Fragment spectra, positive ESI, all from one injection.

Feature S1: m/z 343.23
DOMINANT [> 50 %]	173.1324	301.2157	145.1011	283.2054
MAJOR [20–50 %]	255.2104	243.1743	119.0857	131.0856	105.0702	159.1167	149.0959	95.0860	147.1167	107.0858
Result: Low-mass fragments fit 131.0856 C10H11+, 119.0857 C9H11+, 107.0858 C8H11+, 105.0702 C8H9+, 95.0860 C7H11+. Elutes at 6.7 min.

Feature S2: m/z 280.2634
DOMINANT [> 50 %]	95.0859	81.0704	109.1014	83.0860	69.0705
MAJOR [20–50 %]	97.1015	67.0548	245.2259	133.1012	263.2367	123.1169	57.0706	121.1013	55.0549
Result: Low-mass fragments fit 123.1169 C9H15+, 109.1014 C8H13+, 97.1015 C7H13+, 95.0859 C7H11+, 83.0860 C6H11+, 81.0704 C6H9+, 69.0705 C5H9+, 67.0548 C5H7+. Elutes at 6.7 min.

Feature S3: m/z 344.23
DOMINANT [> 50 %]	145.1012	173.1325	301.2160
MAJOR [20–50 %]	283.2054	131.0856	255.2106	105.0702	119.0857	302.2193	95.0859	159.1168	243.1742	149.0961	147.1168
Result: Low-mass fragments fit 173.1325 C13H17+, 159.1168 C12H15+, 149.0961 C10H13O+, 147.1168 C11H15+, 145.1012 C11H13+, 131.0856 C10H11+, 119.0857 C9H11+, 105.0702 C8H9+, 95.0859 C7H11+. Elutes at 6.7 min.

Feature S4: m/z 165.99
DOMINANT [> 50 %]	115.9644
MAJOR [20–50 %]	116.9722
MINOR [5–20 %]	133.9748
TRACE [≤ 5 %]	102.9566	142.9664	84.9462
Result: Reads as inorganic or metal-containing ion. Estimated probability 0.80. Elutes at 6.8 min.

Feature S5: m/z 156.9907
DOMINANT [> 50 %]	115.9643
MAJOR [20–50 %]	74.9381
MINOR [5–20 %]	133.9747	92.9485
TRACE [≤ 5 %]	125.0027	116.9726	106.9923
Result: Reads as inorganic or metal-containing ion. Estimated probability 0.80. Elutes at 6.8 min.

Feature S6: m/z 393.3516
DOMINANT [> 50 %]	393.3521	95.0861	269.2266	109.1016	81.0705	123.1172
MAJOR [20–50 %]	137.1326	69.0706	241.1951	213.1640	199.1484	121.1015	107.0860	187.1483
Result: Low-mass fragments fit 137.1326 C10H17+, 123.1172 C9H15+, 109.1016 C8H13+, 107.0860 C8H11+, 95.0861 C7H11+, 81.0705 C6H9+. Elutes at 6.8 min.

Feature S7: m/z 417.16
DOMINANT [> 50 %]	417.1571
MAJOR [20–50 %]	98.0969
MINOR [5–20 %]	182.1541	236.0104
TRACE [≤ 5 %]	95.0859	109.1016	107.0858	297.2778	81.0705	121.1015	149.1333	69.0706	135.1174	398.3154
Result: Low-mass fragments fit 109.1016 C8H13+, 107.0858 C8H11+, 98.0969 C6H12N+, 95.0859 C7H11+, 81.0705 C6H9+. Elutes at 6.8 min.

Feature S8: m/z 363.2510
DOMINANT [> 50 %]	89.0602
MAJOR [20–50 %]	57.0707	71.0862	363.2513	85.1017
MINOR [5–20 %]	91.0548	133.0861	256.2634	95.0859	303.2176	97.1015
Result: Low-mass fragments fit 97.1015 C7H13+, 95.0859 C7H11+, 91.0548 C7H7+, 89.0602 C4H9O2+, 85.1017 C6H13+. Elutes at 6.8 min.

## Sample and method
Organism or sample type: Euphorbiaceae
Mass spectrometer: Q-Exactive Plus
Preparation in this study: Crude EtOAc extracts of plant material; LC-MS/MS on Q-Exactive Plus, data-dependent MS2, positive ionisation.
Extract: ethyl acetate
Method: Q-Exactive Plus, ddMS2, positive mode
Setting: New Caledonia
Material: plant crude extract
Dataset: New Caledonian Euphorbiaceae part2
